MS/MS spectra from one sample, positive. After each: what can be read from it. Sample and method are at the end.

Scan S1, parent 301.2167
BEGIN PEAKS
67.0546 (I=484) C5H7+
95.0850 (I=422) C7H11+
117.0688 (I=512) C9H9+ (C11H20O2 lost)
129.0701 (I=609) C10H9+ (C10H20O2 lost)
131.0843 (I=1000)
157.1007 (I=656) C12H13+ (C8H16O2 lost)
164.8736 (I=425)
171.1164 (I=426) C13H15+ (C7H14O2 lost)
181.1016 (I=540)
301.2132 (I=448) precursor
END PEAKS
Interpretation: The ion is C20H29O2+.

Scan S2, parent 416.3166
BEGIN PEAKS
67.0549 (I=106) C5H7+
76.0394 (I=1000) C2H6NO2+
85.0647 (I=283) C5H9O+
109.1020 (I=104) C8H13+
119.0863 (I=108) C9H11+
135.1170 (I=121) C10H15+
149.1336 (I=148)
323.2716 (I=456)
341.2807 (I=161)
416.3153 (I=235) precursor
END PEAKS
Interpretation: Likely Glycolithocholic acid, CC(CCC(=O)NCC(=O)O)C1CCC2C3CCC4CC(O)CCC4(C)C3CCC12C (C26H43NO4, [M+H-H2O]+). Class: Steroids and steroid derivatives.
Structure candidates for C26H43NO4 [M+H-H2O]+, most likely first: Glycolithocholic acid, CC(CCC(=O)NCC(=O)O)C1CCC2C3CCC4CC(O)CCC4(C)C3CCC12C 79%; other 21%

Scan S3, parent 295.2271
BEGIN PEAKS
43.0540 (I=667) C3H7+
55.0556 (I=567)
67.0546 (I=577) C5H7+
69.0701 (I=377) C5H9+
71.0854 (I=488) C5H11+
81.0692 (I=426) C6H9+
93.0701 (I=474) C7H9+
109.1008 (I=1000) C8H13+ (C10H18O3 lost)
133.1012 (I=416) C10H13+ (C8H18O3 lost)
254.0846 (I=417)
END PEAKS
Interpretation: Ion C18H31O3+, likely [M+H]+ of C18H30O3; structure open.

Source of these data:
Species: Homo sapiens
Acquired on: 6545 Q-TOF LC/MS
Run details: dose: 15 uL injection
Project: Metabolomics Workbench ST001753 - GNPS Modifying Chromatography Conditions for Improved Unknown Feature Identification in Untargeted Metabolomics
Tags: GNPS
